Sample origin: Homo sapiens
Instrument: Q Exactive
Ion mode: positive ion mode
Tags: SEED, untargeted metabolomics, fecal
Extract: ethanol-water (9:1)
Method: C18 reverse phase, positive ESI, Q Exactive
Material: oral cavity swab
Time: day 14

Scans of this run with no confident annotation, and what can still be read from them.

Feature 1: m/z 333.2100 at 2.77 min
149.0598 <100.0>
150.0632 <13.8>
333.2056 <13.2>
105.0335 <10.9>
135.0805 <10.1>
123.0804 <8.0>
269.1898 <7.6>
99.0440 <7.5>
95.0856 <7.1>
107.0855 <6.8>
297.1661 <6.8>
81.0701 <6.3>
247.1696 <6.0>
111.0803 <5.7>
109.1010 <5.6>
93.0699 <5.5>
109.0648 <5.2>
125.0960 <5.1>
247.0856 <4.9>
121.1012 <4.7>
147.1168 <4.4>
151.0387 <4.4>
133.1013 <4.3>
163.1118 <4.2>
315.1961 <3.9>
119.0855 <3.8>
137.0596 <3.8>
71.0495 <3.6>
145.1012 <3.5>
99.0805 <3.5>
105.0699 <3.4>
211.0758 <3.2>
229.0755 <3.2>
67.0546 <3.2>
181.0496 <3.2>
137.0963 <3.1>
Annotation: Small ions: 109.1010 C8H13+, 107.0855 C8H11+, 95.0856 C7H11+, 93.0699 C7H9+, 81.0701 C6H9+. Ranked ion formulas (unconfirmed): C17H33O4S+ (score 0.18, explains 81%).

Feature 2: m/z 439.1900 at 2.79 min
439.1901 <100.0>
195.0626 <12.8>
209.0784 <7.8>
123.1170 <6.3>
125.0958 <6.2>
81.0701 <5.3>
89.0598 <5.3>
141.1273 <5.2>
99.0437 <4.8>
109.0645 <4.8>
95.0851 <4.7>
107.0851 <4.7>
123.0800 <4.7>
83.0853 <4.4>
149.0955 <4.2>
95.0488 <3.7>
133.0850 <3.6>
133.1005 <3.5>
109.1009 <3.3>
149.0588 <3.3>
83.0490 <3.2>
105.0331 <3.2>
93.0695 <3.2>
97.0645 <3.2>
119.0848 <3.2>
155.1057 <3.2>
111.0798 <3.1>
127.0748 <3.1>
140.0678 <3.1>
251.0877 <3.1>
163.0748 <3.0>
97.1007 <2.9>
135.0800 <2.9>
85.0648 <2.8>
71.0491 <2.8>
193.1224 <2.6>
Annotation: Small ions: 123.1170 C9H15+, 109.1009 C8H13+, 107.0851 C8H11+, 97.1007 C7H13+, 95.0851 C7H11+, 93.0695 C7H9+, 89.0598 C4H9O2+, 83.0853 C6H11+, 81.0701 C6H9+. Often a marker: 89.0598 (polyethylene glycol unit); isomers are possible.

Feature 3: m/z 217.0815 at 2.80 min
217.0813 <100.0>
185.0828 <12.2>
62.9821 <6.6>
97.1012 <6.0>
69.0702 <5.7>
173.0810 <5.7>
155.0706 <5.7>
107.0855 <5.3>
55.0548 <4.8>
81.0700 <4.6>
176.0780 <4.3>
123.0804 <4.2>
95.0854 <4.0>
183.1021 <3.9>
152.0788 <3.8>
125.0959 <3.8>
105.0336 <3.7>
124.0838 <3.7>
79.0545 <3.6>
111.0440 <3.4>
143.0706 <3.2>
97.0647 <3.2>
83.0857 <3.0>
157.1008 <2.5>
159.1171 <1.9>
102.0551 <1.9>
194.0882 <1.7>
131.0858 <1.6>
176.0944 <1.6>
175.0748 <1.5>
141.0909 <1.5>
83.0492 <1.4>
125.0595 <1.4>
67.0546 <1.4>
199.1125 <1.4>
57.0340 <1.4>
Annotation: Best ion formula, uncertain: C8H13N2O5+. This spectrum alone may not be enough to confirm it.

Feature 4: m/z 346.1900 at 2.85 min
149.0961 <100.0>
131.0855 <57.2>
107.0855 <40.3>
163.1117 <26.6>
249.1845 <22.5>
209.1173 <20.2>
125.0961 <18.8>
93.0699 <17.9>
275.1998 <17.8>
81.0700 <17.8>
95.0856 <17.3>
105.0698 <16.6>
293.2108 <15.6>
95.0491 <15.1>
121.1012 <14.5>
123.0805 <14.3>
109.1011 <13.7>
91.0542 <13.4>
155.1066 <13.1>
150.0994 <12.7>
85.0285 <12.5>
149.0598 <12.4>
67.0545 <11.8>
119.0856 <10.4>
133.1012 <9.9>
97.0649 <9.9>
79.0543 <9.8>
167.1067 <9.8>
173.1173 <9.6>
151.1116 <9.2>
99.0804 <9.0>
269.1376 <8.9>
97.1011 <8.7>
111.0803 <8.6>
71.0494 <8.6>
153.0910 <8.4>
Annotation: Small ions: 133.1012 C10H13+, 131.0855 C10H11+, 121.1012 C9H13+, 119.0856 C9H11+, 109.1011 C8H13+, 107.0855 C8H11+, 105.0698 C8H9+, 97.1011 C7H13+, 95.0856 C7H11+, 93.0699 C7H9+, 91.0542 C7H7+, 85.0285 C4H5O2+, 81.0700 C6H9+, 79.0543 C6H7+, 67.0545 C5H7+.

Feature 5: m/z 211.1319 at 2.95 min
149.0597 <100.0> C9H9O2+ (loss of C3H10O)
105.0335 <58.8> C7H5O+
150.0631 <11.1>
125.0961 <10.5> C8H13O+ (loss of C4H6O2)
99.0440 <9.2> C5H7O2+
133.1010 <7.0> C10H13+ (loss of C2H6O3)
85.0649 <6.8> C5H9O+
193.1222 <6.7> C12H17O2+ (loss of H2O)
106.0368 <5.3>
113.0596 <4.8> C6H9O2+ (loss of C6H10O)
101.0598 <4.0> C5H9O2+
175.1115 <3.9>
105.0697 <3.1>
95.0490 <2.9>
147.1169 <2.6>
95.0856 <2.6>
119.0855 <2.4>
81.0700 <2.4>
93.0698 <2.3>
211.1325 <2.3> C12H19O3+ (precursor)
183.1375 <2.1>
55.0547 <2.0>
Annotation: Ion C12H19O3+, likely [M+H]+ of C12H18O3; structure open.

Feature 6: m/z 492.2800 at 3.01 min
213.1121 <100.0> C11H17O4+
227.1279 <60.6> C12H19O4+
439.2325 <41.0> C23H35O8+ (loss of 2 H2O + NH3)
175.1117 <38.4> C12H15O+
457.2441 <36.3> C23H37O9+ (loss of H2O + NH3)
283.1531 <33.8> C15H23O5+
167.1067 <29.7> C10H15O2+
231.1223 <28.1> C11H19O5+
163.1121 <27.7> C11H15O+
181.1223 <26.6> C11H17O2+
125.0960 <26.4> C8H13O+
191.1058 <24.3> C12H15O2+
83.0856 <23.6> C6H11+
157.1013 <22.4> C12H13+
175.0964 <21.0> C8H15O4+
117.0700 <19.9> C9H9+
269.1384 <17.6> C14H21O5+
95.0493 <17.3> C6H7O+
107.0854 <16.5> C8H11+
81.0699 <16.4> C6H9+
111.0440 <15.1> C6H7O2+
109.1010 <14.9> C8H13+
121.1015 <14.8> C9H13+
111.0802 <14.7> C7H11O+
93.0699 <13.9> C7H9+
131.0857 <13.6> C10H11+
133.1011 <13.3> C10H13+
119.0856 <13.3> C9H11+
157.0859 <13.1> C8H13O3+
214.1155 <12.8>
95.0855 <11.6> C7H11+
440.2369 <11.5>
228.1309 <11.2>
149.0963 <11.1> C10H13O+
153.1275 <11.1> C10H17O+
83.0494 <10.9> C5H7O+
Annotation: Best ion formula, uncertain: C23H42NO10+.

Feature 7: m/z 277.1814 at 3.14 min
157.0836 <100.0>
277.1789 <76.8> C17H25O3+ (precursor)
121.1013 <41.7> C9H13+
93.0699 <38.9> C7H9+
95.0856 <38.7> C7H11+
135.1167 <35.0> C10H15+
171.0444 <34.5>
107.0856 <33.7> C8H11+
123.0805 <31.7> C8H11O+
81.0701 <28.4> C6H9+
231.1746 <28.2> C16H23O+ (loss of CH2O2)
149.1327 <25.0> C11H17+
133.1014 <20.6> C10H13+
67.0546 <20.3> C5H7+
109.0649 <20.3> C7H9O+
109.1011 <16.2> C8H13+
147.1165 <16.1> C11H15+
99.0442 <15.4> C5H7O2+
97.0652 <14.8> C6H9O+
83.0858 <14.6> C6H11+
213.1635 <14.1> C16H21+ (loss of CH2O2 + H2O)
119.0857 <14.1> C9H11+
79.0544 <13.9> C6H7+
125.0962 <13.4> C8H13O+
69.0703 <13.3> C5H9+
85.0648 <13.3> C5H9O+
111.0806 <13.0> C7H11O+
105.0700 <12.3> C8H9+
131.0853 <11.9> C10H11+
235.1692 <11.3> C15H23O2+ (loss of C2H2O)
135.0805 <11.1> C9H11O+
91.0542 <10.6> C7H7+
173.1322 <9.9> C13H17+
123.1169 <9.8> C9H15+
259.1701 <9.7> C17H23O2+ (loss of H2O)
99.0804 <9.5> C6H11O+
Annotation: Best ion formula, uncertain: C17H25O3+. This scan alone may not settle the call.

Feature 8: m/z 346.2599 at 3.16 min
211.1328 <100.0>
293.2103 <71.9> C18H29O3+ (loss of 2 H2O + NH3)
193.1222 <44.8>
157.1223 <27.8> C9H17O2+
125.0960 <21.9> C8H13O+
83.0857 <21.4> C6H11+
81.0336 <19.9> C5H5O+
109.1012 <18.9> C8H13+
311.2205 <18.1> C18H31O4+ (loss of H2O + NH3)
71.0858 <17.0> C5H11+
97.1012 <16.6> C7H13+
81.0700 <16.2> C6H9+
95.0491 <16.0> C6H7O+
139.1118 <15.5> C9H15O+
95.0855 <15.4> C7H11+
212.1360 <15.4>
99.0804 <14.7> C6H11O+
163.1118 <14.3> C11H15O+
294.2141 <14.0>
275.2002 <13.8> C18H27O2+ (loss of H9NO3)
107.0855 <13.4> C8H11+
189.1120 <13.2> C9H17O4+
141.0907 <13.1> C8H13O2+
173.1174 <12.8> C9H17O3+
123.0804 <12.6> C8H11O+
67.0546 <12.5> C5H7+
121.1012 <11.7> C9H13+
93.0699 <11.6> C7H9+
111.0804 <11.2> C7H11O+
155.1066 <11.0> C9H15O2+
175.1113 <11.0> C12H15O+
133.1012 <10.8> C10H13+
55.0547 <9.8> C4H7+
151.1117 <9.4> C10H15O+
83.0493 <9.3> C5H7O+
149.0598 <9.3> C9H9O2+
Annotation: Ion C18H36NO5+, likely [M+NH4]+ of C18H32O5; structure open.

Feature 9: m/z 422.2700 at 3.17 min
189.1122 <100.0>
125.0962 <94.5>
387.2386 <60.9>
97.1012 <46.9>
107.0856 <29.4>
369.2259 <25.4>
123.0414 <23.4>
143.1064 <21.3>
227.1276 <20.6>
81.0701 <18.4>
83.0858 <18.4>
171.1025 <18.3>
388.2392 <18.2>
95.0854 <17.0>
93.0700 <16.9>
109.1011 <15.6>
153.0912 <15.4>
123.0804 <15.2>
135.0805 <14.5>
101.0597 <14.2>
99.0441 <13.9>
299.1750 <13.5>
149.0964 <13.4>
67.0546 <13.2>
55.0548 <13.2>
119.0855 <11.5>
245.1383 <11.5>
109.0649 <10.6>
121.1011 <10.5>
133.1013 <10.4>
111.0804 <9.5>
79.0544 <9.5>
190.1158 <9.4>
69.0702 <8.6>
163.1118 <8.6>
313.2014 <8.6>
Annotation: Small ions: 133.1013 C10H13+, 121.1011 C9H13+, 119.0855 C9H11+, 109.1011 C8H13+, 107.0856 C8H11+, 97.1012 C7H13+, 95.0854 C7H11+, 93.0700 C7H9+, 83.0858 C6H11+, 81.0701 C6H9+, 79.0544 C6H7+, 69.0702 C5H9+, 67.0546 C5H7+, 55.0548 C4H7+.

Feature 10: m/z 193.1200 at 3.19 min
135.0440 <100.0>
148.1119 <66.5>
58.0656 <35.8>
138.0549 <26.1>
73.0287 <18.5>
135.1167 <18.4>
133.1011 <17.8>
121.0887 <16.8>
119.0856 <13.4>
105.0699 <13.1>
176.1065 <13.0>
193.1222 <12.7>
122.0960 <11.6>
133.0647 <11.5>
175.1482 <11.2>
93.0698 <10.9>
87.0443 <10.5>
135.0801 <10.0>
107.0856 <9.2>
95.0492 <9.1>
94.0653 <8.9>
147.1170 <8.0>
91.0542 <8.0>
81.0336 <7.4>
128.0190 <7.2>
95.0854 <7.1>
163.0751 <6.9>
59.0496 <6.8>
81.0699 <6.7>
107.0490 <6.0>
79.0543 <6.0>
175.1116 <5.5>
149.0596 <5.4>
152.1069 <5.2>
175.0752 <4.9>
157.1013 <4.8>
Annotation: Small ions: 148.1119 C10H14N+, 122.0960 C8H12N+, 119.0856 C9H11+, 95.0854 C7H11+, 87.0443 C4H7O2+, 81.0699 C6H9+, 73.0287 C3H5O2+, 59.0496 C3H7O+, 58.0656 C3H8N+.

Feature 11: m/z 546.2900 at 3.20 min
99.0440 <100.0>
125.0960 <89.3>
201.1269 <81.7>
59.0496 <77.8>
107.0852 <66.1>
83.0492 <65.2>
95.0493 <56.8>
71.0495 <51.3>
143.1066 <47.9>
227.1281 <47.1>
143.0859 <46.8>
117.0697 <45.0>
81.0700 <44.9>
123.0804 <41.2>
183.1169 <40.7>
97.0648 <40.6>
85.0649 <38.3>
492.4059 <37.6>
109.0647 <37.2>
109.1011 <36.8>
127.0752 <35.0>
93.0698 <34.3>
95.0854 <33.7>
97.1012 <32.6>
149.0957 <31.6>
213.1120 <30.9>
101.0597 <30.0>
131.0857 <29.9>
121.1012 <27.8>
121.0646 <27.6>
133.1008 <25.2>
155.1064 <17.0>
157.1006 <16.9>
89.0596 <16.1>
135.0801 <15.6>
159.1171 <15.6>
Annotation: Small ions: 159.1171 C12H15+, 157.1006 C12H13+, 143.0859 C11H11+, 133.1008 C10H13+, 131.0857 C10H11+, 121.1012 C9H13+, 117.0697 C9H9+, 109.1011 C8H13+, 107.0852 C8H11+, 97.1012 C7H13+, 95.0854 C7H11+, 93.0698 C7H9+, 89.0596 C4H9O2+, 81.0700 C6H9+, 71.0495 C4H7O+, 59.0496 C3H7O+. Often a marker: 89.0596 (polyethylene glycol unit); isomers are possible. Ranked ion formulas (unconfirmed): C26H44NO11+ (score 0.28, explains 96%).

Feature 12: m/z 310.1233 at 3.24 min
166.9562 <100.0> C3H4O4PS+
100.0215 <50.5> C4H6NS+
118.0320 <46.5> C4H8NOS+
275.2000 <42.9>
116.0164 <38.9> C4H6NOS+
293.2102 <30.4>
107.0855 <22.1> C8H11+
99.0804 <21.7> C6H11O+
71.0858 <20.8> C5H11+
95.0855 <17.6> C7H11+
133.1011 <17.5> C10H13+
123.0803 <16.3> C8H11O+
127.1116 <15.2> C8H15O+
179.1066 <15.1>
109.1011 <15.1> C8H13+
93.0699 <15.0> C7H9+
99.0441 <15.0>
141.0909 <14.4>
81.0700 <14.2> C6H9+
149.0961 <14.0> C10H13O+
71.0130 <13.9>
125.0960 <13.9> C8H13O+
177.1274 <12.8>
155.1066 <12.8>
151.1117 <12.4> C10H15O+
83.0856 <12.3> C6H11+
121.1012 <12.2> C9H13+
119.0855 <11.7> C9H11+
67.0546 <11.7> C5H7+
105.0698 <11.5> C8H9+
193.1586 <11.2>
291.1945 <11.0>
257.1896 <10.8>
71.0494 <10.6> C4H7O+
135.1168 <10.4> C10H15+
159.1168 <9.7> C12H15+
Annotation: Ion C12H25NO4PS+, likely [M+H]+ of C12H24NO4PS; structure open. This scan alone may not settle the call.

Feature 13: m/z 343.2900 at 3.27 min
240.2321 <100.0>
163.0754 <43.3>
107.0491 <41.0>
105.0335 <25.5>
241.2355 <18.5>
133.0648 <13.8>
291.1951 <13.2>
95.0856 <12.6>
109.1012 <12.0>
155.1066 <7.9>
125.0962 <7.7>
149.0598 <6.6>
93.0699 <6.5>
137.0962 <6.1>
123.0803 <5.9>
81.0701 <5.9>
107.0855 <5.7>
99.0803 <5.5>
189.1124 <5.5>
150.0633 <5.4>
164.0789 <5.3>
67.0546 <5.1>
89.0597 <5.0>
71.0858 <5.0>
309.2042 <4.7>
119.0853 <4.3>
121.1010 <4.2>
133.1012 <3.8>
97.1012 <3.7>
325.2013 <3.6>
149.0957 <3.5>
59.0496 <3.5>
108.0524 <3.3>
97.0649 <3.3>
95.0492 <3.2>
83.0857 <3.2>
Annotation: Small ions: 109.1012 C8H13+, 107.0855 C8H11+, 95.0856 C7H11+, 93.0699 C7H9+, 81.0701 C6H9+, 67.0546 C5H7+.

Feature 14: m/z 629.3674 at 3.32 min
154.1226 <100.0> C9H16NO+
125.0960 <16.9> C8H13O+
586.3577 <14.5> C30H52NO10+ (loss of HNCO)
227.1277 <13.4> C12H19O4+
97.1013 <11.7> C7H13+
109.1012 <11.4> C8H13+
189.1119 <9.2> C9H17O4+
137.0960 <9.1> C9H13O+
398.2543 <8.9> C21H36NO6+
155.1261 <8.1>
56.0500 <8.1> C3H6N+
172.1333 <7.6> C9H18NO2+
228.1597 <6.5> C12H22NO3+
197.1285 <6.4> C10H17N2O2+
416.2657 <5.6> C21H38NO7+
119.0856 <5.2> C9H11+
107.0854 <5.1> C8H11+
587.3611 <5.0>
415.2319 <4.6> C21H35O8+
95.0854 <4.4> C7H11+
67.0545 <4.1> C5H7+
441.2635 <4.1>
83.0858 <4.0>
210.1487 <3.9>
99.0440 <3.5>
170.1175 <3.5>
380.2444 <3.4>
153.0911 <3.3>
55.0547 <3.2>
245.1382 <3.1>
93.0699 <3.0>
171.1017 <3.0>
69.0702 <2.9>
353.0994 <2.9>
89.0598 <2.8>
85.0649 <2.7>
Annotation: Ion C31H53N2O11+, likely [M+H]+ of C31H52N2O11; structure open.

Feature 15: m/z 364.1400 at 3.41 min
149.0598 <100.0> C9H9O2+
105.0335 <21.9> C7H5O+
181.0495 <17.3> C9H9O4+
150.0630 <12.1>
95.0855 <10.8> C7H11+
81.0701 <9.5> C6H9+
109.1011 <9.1> C8H13+
163.0757 <8.0> C10H11O2+
119.0489 <7.3> C8H7O+
57.0703 <6.5> C4H9+
93.0699 <6.4> C7H9+
125.0963 <6.4> C8H13O+
133.1007 <6.2> C10H13+
123.0417 <6.1>
99.0438 <6.1> C5H7O2+
127.1118 <6.0> C8H15O+
127.0755 <5.7> C7H11O2+
109.0646 <5.6> C7H9O+
119.0854 <5.6> C9H11+
209.1174 <5.3> C12H17O3+
107.0858 <5.2> C8H11+
123.0803 <5.2> C8H11O+
135.0442 <5.1> C8H7O2+
97.0649 <5.1> C6H9O+
347.1828 <4.9>
95.0492 <4.9> C6H7O+
291.1953 <4.7>
153.0546 <4.7> C8H9O3+
155.1066 <4.7> C9H15O2+
147.1171 <4.6> C11H15+
85.0649 <4.5> C5H9O+
69.0702 <4.5> C5H9+
71.0496 <4.5> C4H7O+
67.0547 <4.4> C5H7+
71.0859 <4.4> C5H11+
121.1011 <4.3> C9H13+
Annotation: Ion C18H22NO7+, likely [M+NH4]+ of C18H18O7; structure open.

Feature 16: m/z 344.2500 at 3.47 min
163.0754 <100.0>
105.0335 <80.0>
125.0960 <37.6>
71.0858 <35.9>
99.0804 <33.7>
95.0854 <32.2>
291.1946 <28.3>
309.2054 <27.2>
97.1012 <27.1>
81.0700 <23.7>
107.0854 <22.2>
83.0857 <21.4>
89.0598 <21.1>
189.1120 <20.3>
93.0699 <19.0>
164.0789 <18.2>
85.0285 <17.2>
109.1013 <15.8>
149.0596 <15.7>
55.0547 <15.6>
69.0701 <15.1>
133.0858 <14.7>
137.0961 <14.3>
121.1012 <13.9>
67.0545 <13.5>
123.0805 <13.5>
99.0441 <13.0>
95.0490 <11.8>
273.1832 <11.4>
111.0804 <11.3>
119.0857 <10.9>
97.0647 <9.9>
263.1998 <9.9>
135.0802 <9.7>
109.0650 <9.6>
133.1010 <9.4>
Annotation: Small ions: 133.1010 C10H13+, 121.1012 C9H13+, 119.0857 C9H11+, 109.1013 C8H13+, 107.0854 C8H11+, 97.1012 C7H13+, 95.0854 C7H11+, 93.0699 C7H9+, 89.0598 C4H9O2+, 85.0285 C4H5O2+, 83.0857 C6H11+, 81.0700 C6H9+, 71.0858 C5H11+, 69.0701 C5H9+, 67.0545 C5H7+, 55.0547 C4H7+. Often a marker: 89.0598 (polyethylene glycol unit); isomers are possible.
